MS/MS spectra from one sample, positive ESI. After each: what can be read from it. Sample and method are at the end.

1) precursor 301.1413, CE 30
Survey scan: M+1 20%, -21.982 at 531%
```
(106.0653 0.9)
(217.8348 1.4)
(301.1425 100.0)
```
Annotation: Ion formula C16H22NaO4+; adduct and structure open. This ion alone may not settle the call. Elutes at 2.8 min.

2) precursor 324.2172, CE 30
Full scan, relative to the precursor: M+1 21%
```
(149.0236 100.0) <C8H5O3+>
(205.0869 8.7)
(219.1495 8.1)
```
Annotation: [M+NH4]+ of C18H26O4; probably Dipentyl phthalate, CCCCCOC(=O)c1ccccc1C(=O)OCCCCC or a near isomer. Likely class: Benzene and substituted derivatives. Estimated probability 0.83. Elutes at 2.6 min.

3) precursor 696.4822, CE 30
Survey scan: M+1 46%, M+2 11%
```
(86.0966 6.3) <C5H12N+>
(184.0736 100.0) <C5H15NO4P+>
(696.4846 10.1) <C35H71NO10P+ (precursor)>
```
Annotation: A weak lead: PC 27:0;O2, C35H70NO10P, [M+H]+. Estimated probability 0.79. Elutes at 2.7 min.

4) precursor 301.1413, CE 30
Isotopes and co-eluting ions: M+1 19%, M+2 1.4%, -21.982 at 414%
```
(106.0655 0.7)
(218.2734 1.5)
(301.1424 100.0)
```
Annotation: Ion formula C16H22NaO4+; adduct and structure open. This ion alone may not settle the call. Elutes at 2.7 min.

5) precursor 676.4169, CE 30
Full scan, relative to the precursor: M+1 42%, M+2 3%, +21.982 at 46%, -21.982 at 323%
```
(120.9663 75.1)
(145.9977 16.0) <C2H6NNaO3P+>
(164.0085 85.8) <C2H8NNaO4P+>
(176.9929 8.7) <C3H7NaO5P+>
(195.1355 26.0) <C10H20NaO2+>
(219.0045 7.1)
(279.0255 5.7)
(331.1289 10.9) <C13H25NaO6P+>
(367.2852 25.6) <C22H39O4+>
(374.1693 10.4)
(415.2220 7.0) <C19H37NaO6P+>
(487.2450 18.8) <C22H41NaO8P+>
(517.3885 9.1)
(530.2883 14.0)
(535.4006 13.1)
(633.3721 35.9)
(676.4164 100.0) <C32H64NNaO10P+ (precursor)>
```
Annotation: A weak lead: PE 27:0;O2, C32H64NO10P, [M+Na]+. Estimated probability 0.76. Elutes at 2.7 min.

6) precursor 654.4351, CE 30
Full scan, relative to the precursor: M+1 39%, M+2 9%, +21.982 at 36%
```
(71.0856 6.6) <C5H11+>
(81.0700 6.1) <C6H9+>
(83.0856 5.5) <C6H11+>
(85.1014 4.2) <C6H13+>
(95.0857 8.3) <C7H11+>
(109.1013 4.4) <C8H13+>
(239.2370 5.5) <C16H31O+>
(283.1902 5.3) <C16H27O4+>
(313.2744 7.9) <C19H37O3+>
(367.2848 18.4) <C22H39O4+>
(423.3472 12.8) <C26H47O4+>
(513.4155 100.0) <C30H57O6+>
```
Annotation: Best ion formula, uncertain: C32H65NO10P+. Estimated probability 0.64. Elutes at 2.8 min.

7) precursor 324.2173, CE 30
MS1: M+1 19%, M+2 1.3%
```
(149.0236 100.0) <C8H5O3+>
(205.0869 14.2)
```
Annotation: C18H30NO4+; most likely C18H26O4 as [M+NH4]+. No structure assigned. Likely class: Benzene and substituted derivatives. Estimated probability 0.96. Elutes at 2.8 min.
Ranked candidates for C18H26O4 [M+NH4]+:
  1-O-butyl 2-O-hexyl benzene-1,2-dicarboxylate, CCCCCCOC(=O)c1ccccc1C(=O)OCCCC 0.13
  other 0.87

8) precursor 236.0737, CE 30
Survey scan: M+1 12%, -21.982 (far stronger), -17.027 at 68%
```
(104.0708 100.0)
(133.1046 13.3)
(135.0833 8.9)
(141.0004 13.5) <C6H5O2S+ (loss of C6H9N)>
(171.1199 22.9)
(219.0477 34.1) <C12H11O2S+ (loss of NH3)>
```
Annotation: Best ion formula, uncertain: C12H14NO2S+. This ion alone may not settle the call. Estimated probability 0.69. Elutes at 2.8 min.

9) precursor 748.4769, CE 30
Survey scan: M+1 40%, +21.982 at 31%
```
(95.0857 4.5) <C7H11+>
(111.0441 8.2) <C6H7O2+>
(137.0599 47.6) <C8H9O2+>
(203.1796 7.1) <C15H23+>
(231.1746 11.0) <C16H23O+>
(249.1852 14.8) <C16H25O2+>
(277.1802 77.3) <C17H25O3+>
(295.1902 11.3) <C17H27O4+>
(313.2741 19.5) <C19H37O3+>
(320.2223 8.0) <C19H30NO3+>
(351.2170 13.0) <C20H31O5+>
(589.4467 100.0) <C36H61O6+>
(607.4576 29.3) <C36H63O7+>
(730.4656 9.1) <C38H69NO10P+ (loss of H2O)>
```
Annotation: Best ion formula, uncertain: C38H71NO11P+. Estimated probability 0.52. Elutes at 2.8 min.

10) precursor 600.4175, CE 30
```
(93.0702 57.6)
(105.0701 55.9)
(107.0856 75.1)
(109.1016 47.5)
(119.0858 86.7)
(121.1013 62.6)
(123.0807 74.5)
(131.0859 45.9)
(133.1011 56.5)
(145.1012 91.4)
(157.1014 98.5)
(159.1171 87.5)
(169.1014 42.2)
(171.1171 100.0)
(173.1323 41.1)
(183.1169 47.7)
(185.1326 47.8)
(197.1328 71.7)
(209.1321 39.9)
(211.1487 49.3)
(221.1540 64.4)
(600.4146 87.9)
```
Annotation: Small ions: 173.1323 C13H17+, 171.1171 C13H15+, 169.1014 C13H13+, 159.1171 C12H15+, 157.1014 C12H13+, 145.1012 C11H13+, 133.1011 C10H13+, 131.0859 C10H11+, 123.0807 C8H11O+, 121.1013 C9H13+, 119.0858 C9H11+, 109.1016 C8H13+, 107.0856 C8H11+, 105.0701 C8H9+, 93.0702 C7H9+. Formula: undetermined. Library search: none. Elutes at 2.6 min.

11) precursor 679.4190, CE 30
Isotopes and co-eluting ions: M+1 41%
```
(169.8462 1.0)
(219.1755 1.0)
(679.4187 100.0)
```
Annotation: Best ion formula, uncertain: C39H60NaO8+. A better scan would help confirm this. Elutes at 2.6 min.

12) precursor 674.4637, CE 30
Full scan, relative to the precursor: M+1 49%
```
(83.0493 9.4) <C5H7O+>
(101.0599 5.0) <C5H9O2+>
(107.0497 6.9) <C7H7O+ hydroxybenzyl>
(149.0599 10.3) <C9H9O2+>
(161.0814 4.2) <C7H13O4+>
(163.1117 19.8) <C11H15O+>
(184.0738 6.4)
(219.1746 13.9) <C15H23O+ (*Cc1cc(C(C)(C)C)c(O)c(C(C)(C)C)c1)>
(267.1229 95.2) <C14H19O5+>
(323.1855 100.0) <C18H27O5+>
(379.2487 6.1) <C22H35O5+>
(415.1757 40.4)
(433.1862 37.5) <C23H29O8+>
(471.2386 32.8)
(489.2489 31.7) <C27H37O8+>
(527.3004 48.1)
(545.3110 18.3) <C31H45O8+>
(583.3625 6.1)
```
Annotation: Likely CC(C)(C)c1cc(CCC(=O)OCC(CO)(CO)COC(=O)CCc2cc(C(C)(C)C)c(O)c(C(C)(C)C)c2)cc(C(C)(C)C)c1O (C39H60O8, [M+NH4]+). Estimated probability 0.77. Elutes at 2.6 min.
Ranked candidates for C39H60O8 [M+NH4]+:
  CC(C)(C)c1cc(CCC(=O)OCC(CO)(CO)COC(=O)CCc2cc(C(C)(C)C)c(O)c(C(C)(C)C)c2)cc(C(C)(C)C)c1O 0.77
  other 0.23

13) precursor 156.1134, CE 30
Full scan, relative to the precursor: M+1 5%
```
(84.0809 12.6) <C5H10N+ (loss of C2H4N2O)>
(111.0918 100.0) <C6H11N2+ (loss of CH3NO)>
(112.0758 5.3) <C6H10NO+ (loss of CH4N2)>
(156.1134 17.3) <C7H14N3O+ (precursor)>
```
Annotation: C7H14N3O+; most likely C7H13N3O as [M+H]+. No structure assigned. Likely class: Carboxylic acids and derivatives. Estimated probability 0.71. Elutes at 2.7 min.

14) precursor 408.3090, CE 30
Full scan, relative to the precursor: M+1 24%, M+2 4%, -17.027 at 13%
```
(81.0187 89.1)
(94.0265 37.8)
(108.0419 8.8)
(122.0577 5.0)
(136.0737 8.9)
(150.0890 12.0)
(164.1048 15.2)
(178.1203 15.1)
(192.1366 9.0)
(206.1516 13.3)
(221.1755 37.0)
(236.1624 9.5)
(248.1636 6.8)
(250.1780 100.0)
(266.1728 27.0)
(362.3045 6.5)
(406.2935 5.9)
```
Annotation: Candidate ion formulas, none certain: C22H43NNaO4+ (95% of fragment height). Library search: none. Elutes at 2.8 min.

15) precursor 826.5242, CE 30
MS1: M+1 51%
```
(86.0965 8.0) <C5H12N+>
(184.0735 100.0) <C5H15NO4P+>
(826.5230 19.2) <C44H77NO11P+ (precursor)>
```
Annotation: Best ion formula, uncertain: C44H77NO11P+. Likely class: Glycerophospholipids. This ion alone may not settle the call. Estimated probability 0.70. Elutes at 2.5 min.

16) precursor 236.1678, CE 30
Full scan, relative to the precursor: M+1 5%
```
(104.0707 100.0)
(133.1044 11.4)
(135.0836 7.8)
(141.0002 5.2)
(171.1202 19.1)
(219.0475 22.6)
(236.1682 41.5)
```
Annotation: Candidate ion formulas, none certain: C11H26NO2S+ (71% of fragment height). If C11H26NO2S+: fragment formulas: 171.1202 C10H19S+, 135.0836 C6H15OS+, 133.1044 C7H17S+, 104.0707 C4H10NO2+. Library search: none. Elutes at 2.6 min.

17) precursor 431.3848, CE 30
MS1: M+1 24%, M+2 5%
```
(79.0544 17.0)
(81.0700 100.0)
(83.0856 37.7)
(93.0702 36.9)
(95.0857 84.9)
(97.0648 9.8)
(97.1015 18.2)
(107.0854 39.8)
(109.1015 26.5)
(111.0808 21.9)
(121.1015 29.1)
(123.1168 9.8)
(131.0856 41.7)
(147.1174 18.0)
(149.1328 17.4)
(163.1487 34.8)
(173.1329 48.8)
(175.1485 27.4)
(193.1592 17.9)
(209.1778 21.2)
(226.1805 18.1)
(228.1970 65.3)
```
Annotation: Small ions: 173.1329 C13H17+, 163.1487 C12H19+, 149.1328 C11H17+, 147.1174 C11H15+, 131.0856 C10H11+, 123.1168 C9H15+, 121.1015 C9H13+, 111.0808 C7H11O+, 109.1015 C8H13+, 107.0854 C8H11+, 97.1015 C7H13+, 97.0648 C6H9O+, 95.0857 C7H11+, 93.0702 C7H9+, 83.0856 C6H11+, 81.0700 C6H9+, 79.0544 C6H7+. Formula: undetermined. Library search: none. Elutes at 2.8 min.

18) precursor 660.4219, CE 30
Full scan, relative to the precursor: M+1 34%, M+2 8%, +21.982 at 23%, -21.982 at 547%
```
(120.9663 37.5)
(149.1327 4.5) <C11H17+>
(164.0084 46.3) <C2H8NNaO4P+>
(361.1395 4.3) <C14H27NaO7P+>
(497.4202 11.4) <C30H57O5+>
(519.4023 100.0) <C30H56NaO5+>
(537.4129 6.9) <C30H58NaO6+>
(617.3788 45.5) <C30H59NaO9P+ (loss of C2H5N)>
(660.4217 90.5) <C32H64NNaO9P+ (precursor)>
```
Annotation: A weak lead: PE 27:0;O, C32H64NO9P, [M+Na]+. Estimated probability 0.53. Elutes at 2.6 min.

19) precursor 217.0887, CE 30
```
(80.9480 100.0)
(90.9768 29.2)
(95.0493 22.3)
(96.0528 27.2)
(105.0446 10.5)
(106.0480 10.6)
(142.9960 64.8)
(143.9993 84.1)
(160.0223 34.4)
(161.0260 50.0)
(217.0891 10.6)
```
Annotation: Mass differences fit C4H8 to 161.0260. Small ions: 95.0493 C6H7O+. Formula: undetermined. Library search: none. Elutes at 2.7 min.

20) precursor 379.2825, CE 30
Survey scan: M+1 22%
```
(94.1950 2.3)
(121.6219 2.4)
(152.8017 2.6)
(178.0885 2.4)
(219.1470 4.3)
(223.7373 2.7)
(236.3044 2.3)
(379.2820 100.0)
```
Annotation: Best ion formula, uncertain: C21H40NaO4+. This ion alone may not settle the call. Elutes at 2.8 min.

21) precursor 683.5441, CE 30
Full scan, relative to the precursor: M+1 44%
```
(167.9797 4.5)
(333.2503 4.9)
(353.2667 100.0) <C19H38NaO4+>
(371.2648 11.0)
(609.4957 5.0)
```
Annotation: Best ion formula, uncertain: C38H76NaO8+. Estimated probability 0.81. Elutes at 2.6 min.

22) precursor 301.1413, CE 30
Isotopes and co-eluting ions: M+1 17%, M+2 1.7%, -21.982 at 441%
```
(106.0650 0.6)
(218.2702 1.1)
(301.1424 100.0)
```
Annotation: Ion formula C16H22NaO4+; adduct and structure open. This ion alone may not settle the call. Elutes at 2.7 min.

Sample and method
Source: Arabidopsis thaliana
Mass spectrometer: Thermo Q Exactive HF hybrid Orbitrap
Method: lipidomics, CSH C18, positive mode
Material: plant tissue
Data set: Arabidopsis Nit1 knockout metabolomics
